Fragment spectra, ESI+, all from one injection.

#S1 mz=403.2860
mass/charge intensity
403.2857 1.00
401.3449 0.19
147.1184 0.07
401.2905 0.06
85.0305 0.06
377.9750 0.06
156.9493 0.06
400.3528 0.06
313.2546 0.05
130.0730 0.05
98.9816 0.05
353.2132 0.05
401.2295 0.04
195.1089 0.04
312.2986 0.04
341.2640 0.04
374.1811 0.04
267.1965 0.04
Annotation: Best ion formula, uncertain: C23H40NaO4+. This ion alone may not settle the call. tR 6.9 min.

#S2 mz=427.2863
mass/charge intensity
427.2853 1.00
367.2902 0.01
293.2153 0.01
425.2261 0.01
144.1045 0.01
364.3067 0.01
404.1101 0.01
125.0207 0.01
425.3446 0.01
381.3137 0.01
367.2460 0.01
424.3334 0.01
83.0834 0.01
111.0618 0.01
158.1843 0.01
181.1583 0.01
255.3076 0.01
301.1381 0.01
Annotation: Best ion formula, uncertain: C25H40NaO4+. This scan alone may not settle the call. tR 7.0 min.

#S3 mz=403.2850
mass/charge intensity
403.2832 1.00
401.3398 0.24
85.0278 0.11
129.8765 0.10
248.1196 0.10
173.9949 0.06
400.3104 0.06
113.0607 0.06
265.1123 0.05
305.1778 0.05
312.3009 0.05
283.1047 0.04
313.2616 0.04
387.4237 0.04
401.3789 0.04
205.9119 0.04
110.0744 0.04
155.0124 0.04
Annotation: Best ion formula, uncertain: C25H39O4+. This scan alone may not settle the call. tR 6.9 min.

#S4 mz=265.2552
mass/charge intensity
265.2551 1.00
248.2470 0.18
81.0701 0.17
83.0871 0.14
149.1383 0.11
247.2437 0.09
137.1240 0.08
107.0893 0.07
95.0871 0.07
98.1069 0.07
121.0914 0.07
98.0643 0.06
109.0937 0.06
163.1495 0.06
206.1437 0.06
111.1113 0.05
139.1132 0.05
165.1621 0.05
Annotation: Best ion formula, uncertain: C18H33O+. tR 7.1 min.

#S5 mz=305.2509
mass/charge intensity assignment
305.2506 1.00 precursor
121.1020 0.15 C9H13+
221.1552 0.12 C14H21O2+ loss of C6H12
287.2382 0.12 C20H31O+ loss of H2O
93.0720 0.12
207.1419 0.10
133.1042 0.08
269.2290 0.07 C20H29+ loss of 2 H2O
259.2120 0.07
223.1705 0.07 C14H23O2+ loss of C6H10
107.0863 0.06 C8H11+
161.0983 0.06
131.0875 0.05 C10H11+
175.1499 0.05 C13H19+
95.0868 0.05 C7H11+
167.1078 0.05 C10H15O2+
193.1233 0.05 C12H17O2+
191.1842 0.05
Annotation: The ion is C20H33O2+. This scan alone may not settle the call. Estimated probability 0.96. tR 7.1 min.

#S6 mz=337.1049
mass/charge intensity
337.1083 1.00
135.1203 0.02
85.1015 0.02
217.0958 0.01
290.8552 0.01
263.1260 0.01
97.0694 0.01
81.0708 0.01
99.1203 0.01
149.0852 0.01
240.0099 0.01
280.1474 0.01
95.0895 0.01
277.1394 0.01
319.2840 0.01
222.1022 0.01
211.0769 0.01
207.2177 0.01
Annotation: Best ion formula, uncertain: C18H18NaO5+. This scan alone may not settle the call. tR 7.0 min.

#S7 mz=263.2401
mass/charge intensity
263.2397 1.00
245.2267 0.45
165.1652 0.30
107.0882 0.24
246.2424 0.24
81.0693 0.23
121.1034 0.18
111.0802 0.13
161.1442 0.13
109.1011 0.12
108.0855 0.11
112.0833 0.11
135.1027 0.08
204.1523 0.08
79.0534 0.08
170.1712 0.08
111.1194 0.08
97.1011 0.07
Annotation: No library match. No formula scored well. Fragments with one fitting formula: 165.1652 C12H21+. tR 7.1 min.

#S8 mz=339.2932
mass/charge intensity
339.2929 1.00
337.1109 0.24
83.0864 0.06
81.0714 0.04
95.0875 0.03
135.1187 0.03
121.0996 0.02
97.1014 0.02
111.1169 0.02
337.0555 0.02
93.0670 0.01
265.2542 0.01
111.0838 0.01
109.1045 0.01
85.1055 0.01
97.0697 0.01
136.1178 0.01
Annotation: Best ion formula, uncertain: C21H39O3+. tR 7.1 min.

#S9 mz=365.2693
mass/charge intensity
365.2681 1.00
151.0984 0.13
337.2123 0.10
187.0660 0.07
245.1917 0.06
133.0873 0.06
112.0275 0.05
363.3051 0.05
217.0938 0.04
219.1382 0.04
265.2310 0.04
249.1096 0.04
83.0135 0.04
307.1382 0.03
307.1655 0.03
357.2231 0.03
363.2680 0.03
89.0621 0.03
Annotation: Best ion formula, uncertain: C22H37O4+. This scan alone may not settle the call. tR 7.1 min.

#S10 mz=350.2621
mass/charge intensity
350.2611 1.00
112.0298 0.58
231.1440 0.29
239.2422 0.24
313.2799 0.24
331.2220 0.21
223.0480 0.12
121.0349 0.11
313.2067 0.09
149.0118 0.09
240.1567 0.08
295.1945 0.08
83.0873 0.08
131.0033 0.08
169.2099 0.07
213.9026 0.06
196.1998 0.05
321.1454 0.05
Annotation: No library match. No formula scored well. Fragments with one fitting formula: 83.0873 C6H11+. tR 7.0 min.

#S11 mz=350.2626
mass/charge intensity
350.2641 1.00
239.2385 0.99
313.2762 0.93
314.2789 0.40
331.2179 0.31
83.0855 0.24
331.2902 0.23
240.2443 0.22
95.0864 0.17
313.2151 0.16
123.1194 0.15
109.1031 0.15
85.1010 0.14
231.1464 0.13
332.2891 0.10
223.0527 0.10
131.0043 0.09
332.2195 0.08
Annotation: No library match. No formula scored well. Fragments with one fitting formula: 109.1031 C8H13+, 95.0864 C7H11+, 85.1010 C6H13+, 83.0855 C6H11+. tR 7.0 min.

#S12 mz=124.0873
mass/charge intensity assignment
124.0876 1.00 precursor
83.0615 0.05 C4H7N2+ loss of C2H3N
86.0239 0.03
Annotation: The ion is C6H10N3+. This scan alone may not settle the call. Estimated probability 0.98. tR 6.9 min.

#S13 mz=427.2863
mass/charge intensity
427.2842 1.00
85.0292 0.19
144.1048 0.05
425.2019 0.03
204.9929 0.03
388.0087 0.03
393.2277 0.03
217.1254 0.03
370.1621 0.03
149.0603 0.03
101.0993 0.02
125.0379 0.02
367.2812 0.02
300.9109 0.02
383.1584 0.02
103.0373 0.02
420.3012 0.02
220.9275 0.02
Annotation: Best ion formula, uncertain: C25H40NaO4+. This scan alone may not settle the call. tR 6.8 min.

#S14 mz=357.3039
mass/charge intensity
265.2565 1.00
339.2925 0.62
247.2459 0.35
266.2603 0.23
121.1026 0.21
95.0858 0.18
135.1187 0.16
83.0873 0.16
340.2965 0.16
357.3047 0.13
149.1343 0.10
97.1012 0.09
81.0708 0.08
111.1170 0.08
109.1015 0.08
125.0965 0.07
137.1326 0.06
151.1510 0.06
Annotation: The ion is C21H41O4+. tR 7.1 min.

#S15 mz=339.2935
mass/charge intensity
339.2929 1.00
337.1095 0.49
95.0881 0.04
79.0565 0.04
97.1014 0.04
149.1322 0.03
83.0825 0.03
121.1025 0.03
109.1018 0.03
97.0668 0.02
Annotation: The ion is C21H39O3+. This scan alone may not settle the call. tR 7.1 min.

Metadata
Sample origin: Homo sapiens
MS platform: impact
Material: feces
Extract: ethanol-water (9:1)
Clinical group: healthy
Time: day 2
Method: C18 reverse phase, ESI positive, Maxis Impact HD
Data set: Malawi Legume Study
